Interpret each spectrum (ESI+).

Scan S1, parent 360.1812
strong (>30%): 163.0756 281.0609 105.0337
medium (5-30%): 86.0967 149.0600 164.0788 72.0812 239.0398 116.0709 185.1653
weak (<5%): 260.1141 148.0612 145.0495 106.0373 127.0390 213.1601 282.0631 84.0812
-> [M+NH4]+ of C20H22O5; a weak lead is Di(propylene glycol) dibenzoate, CC(COCC(C)OC(=O)c1ccccc1)OC(=O)c1ccccc1 or something close to it. Likely class: Benzene and substituted derivatives. RT 0.8 min.
Candidates for C20H22O5 [M+NH4]+, with the chance of each: Di(propylene glycol) dibenzoate, CC(COCC(C)OC(=O)c1ccccc1)OC(=O)c1ccccc1: 28%; 2-(2-benzoyloxypropoxy)propyl benzoate, CC(COC(=O)c1ccccc1)OCC(C)OC(=O)c1ccccc1: 13%; 3-(3-benzoyloxypropoxy)propyl benzoate, O=C(OCCCOCCCOC(=O)c1ccccc1)c1ccccc1: 9%; 2-(1-benzoyloxypropan-2-yloxy)propyl benzoate, CC(COC(=O)c1ccccc1)OC(C)COC(=O)c1ccccc1: 8%; other: 42%
Peaks: 105.0337 C7H5O+; 145.0495 C6H9O4+; 149.0600 C9H9O2+; 163.0756 C10H11O2+ (C10H15NO3 lost)

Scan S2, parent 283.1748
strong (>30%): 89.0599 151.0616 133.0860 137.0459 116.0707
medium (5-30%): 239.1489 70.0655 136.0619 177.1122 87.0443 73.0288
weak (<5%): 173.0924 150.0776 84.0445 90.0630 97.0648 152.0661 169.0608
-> Low-mass fragments fit 116.0707 C5H10NO2+, 89.0599 C4H9O2+, 73.0288 C3H5O2+, 70.0655 C4H8N+. Commonly read as 89.0599 (polyethylene glycol unit), though other structures fit. RT 0.6 min.

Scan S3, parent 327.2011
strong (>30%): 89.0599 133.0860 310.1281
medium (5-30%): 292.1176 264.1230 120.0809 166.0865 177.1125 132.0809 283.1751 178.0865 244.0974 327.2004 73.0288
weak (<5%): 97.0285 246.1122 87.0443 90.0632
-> Low-mass fragments fit 132.0809 C9H10N+, 120.0809 C8H10N+, 89.0599 C4H9O2+, 73.0288 C3H5O2+. Commonly read as 120.0809 (phenylalanine immonium), 89.0599 (polyethylene glycol unit), though other structures fit. RT 0.6 min.

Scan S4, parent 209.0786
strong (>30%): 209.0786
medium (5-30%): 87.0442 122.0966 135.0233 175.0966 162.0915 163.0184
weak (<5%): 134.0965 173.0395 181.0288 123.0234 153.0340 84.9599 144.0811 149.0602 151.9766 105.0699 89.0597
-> Tentative composition C9H14NaO4+. RT 0.8 min.

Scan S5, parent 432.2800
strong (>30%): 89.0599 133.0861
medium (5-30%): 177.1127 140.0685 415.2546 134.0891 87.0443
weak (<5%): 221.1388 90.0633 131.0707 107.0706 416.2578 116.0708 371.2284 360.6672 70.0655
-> [M+NH4]+ of C18H38O10, probably Nonaethylene glycol, OCCOCCOCCOCCOCCOCCOCCOCCOCCO. Likely class: Organooxygen compounds. RT 0.6 min.
Candidates for C18H38O10 [M+NH4]+, with the chance of each: Nonaethylene glycol, OCCOCCOCCOCCOCCOCCOCCOCCOCCO: 87%; other: 13%
Peaks: 87.0443 C4H7O2+; 89.0599 C4H9O2+ from *CCOCCO; 133.0861 C6H13O3+ from *CCOCCOCCO; 177.1127 C8H17O4+ from *CCOCCOCCOCCO; 415.2546 C18H39O10+ (NH3 lost)

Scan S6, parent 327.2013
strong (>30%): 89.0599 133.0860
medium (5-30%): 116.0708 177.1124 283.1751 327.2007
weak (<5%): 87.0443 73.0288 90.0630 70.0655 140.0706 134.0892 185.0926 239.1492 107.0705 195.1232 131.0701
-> [M+H]+ of C14H30O8; best candidate, uncertain: heptaethylene glycol, OCCOCCOCCOCCOCCOCCOCCO. Likely class: Organooxygen compounds. RT 0.8 min.
Candidates for C14H30O8 [M+H]+, with the chance of each: heptaethylene glycol, OCCOCCOCCOCCOCCOCCOCCO: 58%; other: 42%
Peaks: 73.0288 C3H5O2+; 87.0443 C4H7O2+; 89.0599 C4H9O2+; 133.0860 C6H13O3+ (C8H18O5 lost); 177.1124 C8H17O4+ (C6H14O4 lost); 283.1751 C12H27O7+ (C2H4O lost); 327.2007 precursor

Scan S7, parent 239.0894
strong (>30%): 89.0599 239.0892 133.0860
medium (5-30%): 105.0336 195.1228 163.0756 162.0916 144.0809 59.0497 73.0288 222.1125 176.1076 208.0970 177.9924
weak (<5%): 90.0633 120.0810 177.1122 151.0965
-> Tentative composition C10H16NaO5+. This scan alone may not settle the call. RT 0.9 min.
Peaks: 59.0497 C3H7O+ (C7H9NaO4 lost); 73.0288 C3H5O2+ (C7H11NaO3 lost); 89.0599 C4H9O2+ (C6H7NaO3 lost); 105.0336 C7H5O+ (C3H11NaO4 lost); 133.0860 C6H13O3+ (C4H3NaO2 lost); 163.0756 C10H11O2+ (H5NaO3 lost); 239.0892 precursor

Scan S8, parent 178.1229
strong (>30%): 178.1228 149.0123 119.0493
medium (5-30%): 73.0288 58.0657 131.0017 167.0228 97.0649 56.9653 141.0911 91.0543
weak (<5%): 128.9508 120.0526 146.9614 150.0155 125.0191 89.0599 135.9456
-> Composition C11H16NO+; not identified further. This scan alone may not settle the call. RT 0.9 min.

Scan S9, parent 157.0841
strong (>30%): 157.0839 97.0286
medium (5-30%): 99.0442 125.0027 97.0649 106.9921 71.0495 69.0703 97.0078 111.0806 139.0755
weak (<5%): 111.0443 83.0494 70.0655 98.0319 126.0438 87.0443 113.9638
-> Tentative composition C6H14NaO3+. RT 0.6 min.

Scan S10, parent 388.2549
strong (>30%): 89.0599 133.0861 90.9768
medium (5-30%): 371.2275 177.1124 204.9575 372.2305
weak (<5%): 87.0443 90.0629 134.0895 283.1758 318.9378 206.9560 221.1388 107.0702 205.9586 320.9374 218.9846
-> [M+NH4]+ of C16H34O9, probably Octaethylene glycol, OCCOCCOCCOCCOCCOCCOCCOCCO. Likely class: Organooxygen compounds. RT 0.2 min.
Candidates for C16H34O9 [M+NH4]+, with the chance of each: Octaethylene glycol, OCCOCCOCCOCCOCCOCCOCCOCCO: 87%; other: 13%
Peaks: 87.0443 C4H7O2+; 89.0599 C4H9O2+ from *CCOCCO; 133.0861 C6H13O3+ from *CCOCCOCCO; 177.1124 C8H17O4+ from *CCOCCOCCOCCO; 371.2275 C16H35O9+ (NH3 lost)

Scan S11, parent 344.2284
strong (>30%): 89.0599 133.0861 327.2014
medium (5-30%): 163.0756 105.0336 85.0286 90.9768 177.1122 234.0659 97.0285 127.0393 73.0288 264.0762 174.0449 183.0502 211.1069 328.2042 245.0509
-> [M+NH4]+ of C14H30O8, probably heptaethylene glycol, OCCOCCOCCOCCOCCOCCOCCO. Likely class: Organooxygen compounds. RT 0.2 min.
Candidates for C14H30O8 [M+NH4]+, with the chance of each: heptaethylene glycol, OCCOCCOCCOCCOCCOCCOCCO: 80%; other: 20%
Peaks: 73.0288 C3H5O2+; 85.0286 C4H5O2+; 89.0599 C4H9O2+ from *CCOCCO; 97.0285 C5H5O2+; 105.0336 C7H5O+; 127.0393 C6H7O3+; 133.0861 C6H13O3+ from *CCOCCOCCO; 163.0756 C10H11O2+ (C4H23NO6 lost); 177.1122 C8H17O4+ from *CCOCCOCCOCCO; 183.0502 C5H11O7+ (C9H23NO lost); 327.2014 C14H31O8+ (NH3 lost)

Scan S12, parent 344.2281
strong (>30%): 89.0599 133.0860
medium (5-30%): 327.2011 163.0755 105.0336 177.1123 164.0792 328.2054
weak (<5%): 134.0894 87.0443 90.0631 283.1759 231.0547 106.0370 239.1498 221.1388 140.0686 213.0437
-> [M+NH4]+ of C14H30O8, probably heptaethylene glycol, OCCOCCOCCOCCOCCOCCOCCO. Likely class: Organooxygen compounds. RT 0.9 min.
Candidates for C14H30O8 [M+NH4]+, with the chance of each: heptaethylene glycol, OCCOCCOCCOCCOCCOCCOCCO: 88%; other: 12%
Peaks: 87.0443 C4H7O2+; 89.0599 C4H9O2+ from *CCOCCO; 105.0336 C7H5O+; 133.0860 C6H13O3+ from *CCOCCOCCO; 163.0755 C10H11O2+ (C4H23NO6 lost); 177.1123 C8H17O4+ from *CCOCCOCCOCCO; 327.2011 C14H31O8+ (NH3 lost)

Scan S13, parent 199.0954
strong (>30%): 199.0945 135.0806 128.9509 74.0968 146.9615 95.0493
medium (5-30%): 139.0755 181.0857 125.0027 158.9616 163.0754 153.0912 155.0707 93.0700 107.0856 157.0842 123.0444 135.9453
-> Mass differences fit H2O to 181.0857, 2 H2O to 163.0754, C2H4O2 to 139.0755, CH2O2 + H2O to 135.0806. Low-mass fragments fit 155.0707 C8H11O3+, 123.0444 C7H7O2+, 107.0856 C8H11+, 93.0700 C7H9+. RT 0.6 min.

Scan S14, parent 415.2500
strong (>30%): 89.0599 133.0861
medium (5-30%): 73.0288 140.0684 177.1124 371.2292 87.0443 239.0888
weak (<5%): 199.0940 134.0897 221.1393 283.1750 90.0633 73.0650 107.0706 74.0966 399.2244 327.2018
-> Low-mass fragments fit 89.0599 C4H9O2+, 87.0443 C4H7O2+, 73.0288 C3H5O2+. Commonly read as 89.0599 (polyethylene glycol unit), though other structures fit. RT 0.8 min.

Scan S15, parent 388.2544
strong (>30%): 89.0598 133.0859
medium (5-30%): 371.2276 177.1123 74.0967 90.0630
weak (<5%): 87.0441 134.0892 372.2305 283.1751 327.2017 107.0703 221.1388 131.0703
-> [M+NH4]+ of C16H34O9, probably Octaethylene glycol, OCCOCCOCCOCCOCCOCCOCCOCCO. Likely class: Organooxygen compounds. RT 0.1 min.
Candidates for C16H34O9 [M+NH4]+, with the chance of each: Octaethylene glycol, OCCOCCOCCOCCOCCOCCOCCOCCO: 90%; other: 10%
Peaks: 87.0441 C4H7O2+; 89.0598 C4H9O2+ from *CCOCCO; 133.0859 C6H13O3+ from *CCOCCOCCO; 177.1123 C8H17O4+ from *CCOCCOCCOCCO; 371.2276 C16H35O9+ (NH3 lost)

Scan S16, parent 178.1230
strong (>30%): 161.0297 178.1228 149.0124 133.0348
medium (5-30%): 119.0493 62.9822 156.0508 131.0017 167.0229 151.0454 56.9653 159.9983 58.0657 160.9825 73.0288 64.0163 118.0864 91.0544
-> Tentative composition C11H16NO+. Much of the strong signal is not assigned to this ion. RT 0.2 min.

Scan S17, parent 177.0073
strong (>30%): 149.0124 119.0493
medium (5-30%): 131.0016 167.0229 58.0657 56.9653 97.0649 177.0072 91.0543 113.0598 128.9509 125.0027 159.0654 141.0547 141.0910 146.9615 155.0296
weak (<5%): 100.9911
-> Reads as calcium adduct ion (CaC4H9O5+). RT 0.7 min.

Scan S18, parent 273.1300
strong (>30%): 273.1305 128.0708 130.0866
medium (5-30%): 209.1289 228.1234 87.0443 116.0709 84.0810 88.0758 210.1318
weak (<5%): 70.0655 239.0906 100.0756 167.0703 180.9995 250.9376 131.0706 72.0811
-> Low-mass fragments fit 87.0443 C4H7O2+, 70.0655 C4H8N+. RT 0.9 min.

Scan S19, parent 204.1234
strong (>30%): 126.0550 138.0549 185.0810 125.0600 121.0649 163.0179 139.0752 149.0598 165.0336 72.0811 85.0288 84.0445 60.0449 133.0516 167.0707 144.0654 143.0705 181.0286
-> Composition C9H18NO4+; not identified further. This scan alone may not settle the call. RT 0.7 min.
Peaks: 60.0449 C2H6NO+ (C7H12O3 lost); 72.0811 C4H10N+ (C5H8O4 lost); 84.0445 C4H6NO+ (C5H12O3 lost); 85.0288 C4H5O2+ (C5H13NO2 lost); 121.0649 C8H9O+ (CH9NO3 lost); 125.0600 C7H9O2+ (C2H9NO2 lost); 126.0550 C6H8NO2+ (C3H10O2 lost); 138.0549 C7H8NO2+ (C2H10O2 lost); 139.0752 C8H11O2+ (CH7NO2 lost); 143.0705 C7H11O3+ (C2H7NO lost); 144.0654 C6H10NO3+ (C3H8O lost)

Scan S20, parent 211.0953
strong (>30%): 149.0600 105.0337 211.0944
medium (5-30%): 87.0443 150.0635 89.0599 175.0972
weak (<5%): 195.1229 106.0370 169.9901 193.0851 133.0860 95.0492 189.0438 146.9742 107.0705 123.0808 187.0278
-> Tentative composition C11H15O4+. The call may need more than this one scan. RT 0.8 min.
Candidates for C11H14O4 [M+H]+, with the chance of each: 2-(2-Hydroxyethoxy)ethyl benzoate, O=C(OCCOCCO)c1ccccc1: 44%; other: 56%
Peaks: 87.0443 C4H7O2+ (C7H8O2 lost); 89.0599 C4H9O2+ (C7H6O2 lost); 105.0337 C7H5O+ (C4H10O3 lost); 149.0600 C9H9O2+ (C2H6O2 lost); 211.0944 precursor

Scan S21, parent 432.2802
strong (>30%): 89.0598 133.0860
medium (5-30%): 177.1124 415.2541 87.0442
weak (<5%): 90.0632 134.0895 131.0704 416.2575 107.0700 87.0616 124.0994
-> [M+NH4]+ of C18H38O10, probably Nonaethylene glycol, OCCOCCOCCOCCOCCOCCOCCOCCOCCO. Likely class: Organooxygen compounds. RT 0.1 min.
Candidates for C18H38O10 [M+NH4]+, with the chance of each: Nonaethylene glycol, OCCOCCOCCOCCOCCOCCOCCOCCOCCO: 88%; other: 12%
Peaks: 87.0442 C4H7O2+; 89.0598 C4H9O2+ from *CCOCCO; 133.0860 C6H13O3+ from *CCOCCOCCO; 177.1124 C8H17O4+ from *CCOCCOCCOCCO; 415.2541 C18H39O10+ (NH3 lost)

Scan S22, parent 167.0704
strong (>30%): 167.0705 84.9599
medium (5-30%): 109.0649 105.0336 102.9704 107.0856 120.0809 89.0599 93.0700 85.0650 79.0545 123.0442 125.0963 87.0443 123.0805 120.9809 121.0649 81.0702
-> Mass differences fit C2H2O3 to 93.0700. Low-mass fragments fit 107.0856 C8H11+, 93.0700 C7H9+, 89.0599 C4H9O2+, 87.0443 C4H7O2+, 81.0702 C6H9+, 79.0545 C6H7+. RT 0.9 min.

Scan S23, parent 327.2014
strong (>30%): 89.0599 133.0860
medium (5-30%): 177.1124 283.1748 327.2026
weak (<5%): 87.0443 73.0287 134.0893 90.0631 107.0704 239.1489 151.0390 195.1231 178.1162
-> [M+H]+ of C14H30O8; best candidate, uncertain: heptaethylene glycol, OCCOCCOCCOCCOCCOCCOCCO. Likely class: Organooxygen compounds. RT 1.0 min.
Candidates for C14H30O8 [M+H]+, with the chance of each: heptaethylene glycol, OCCOCCOCCOCCOCCOCCOCCO: 59%; other: 41%
Peaks: 73.0287 C3H5O2+; 87.0443 C4H7O2+; 89.0599 C4H9O2+; 133.0860 C6H13O3+ (C8H18O5 lost); 177.1124 C8H17O4+ (C6H14O4 lost); 283.1748 C12H27O7+ (C2H4O lost); 327.2026 precursor

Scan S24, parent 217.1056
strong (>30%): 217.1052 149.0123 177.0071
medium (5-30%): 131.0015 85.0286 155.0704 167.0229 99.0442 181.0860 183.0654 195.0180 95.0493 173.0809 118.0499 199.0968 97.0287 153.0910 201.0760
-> Low-mass fragments fit 85.0286 C4H5O2+. RT 0.8 min.

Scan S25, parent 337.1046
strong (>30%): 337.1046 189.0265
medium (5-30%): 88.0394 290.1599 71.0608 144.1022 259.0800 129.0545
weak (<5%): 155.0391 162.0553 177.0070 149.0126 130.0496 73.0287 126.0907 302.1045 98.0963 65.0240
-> Tentative composition C18H18NaO5+. This scan alone may not settle the call. RT 0.8 min.

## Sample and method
Organism or sample type: Homo sapiens
Instrument: Q Exactive
This injection: extract: ethanol-water (9:1); material: feces; time: day 1; method: C18 reverse phase, positive ESI, Q Exactive
Accession: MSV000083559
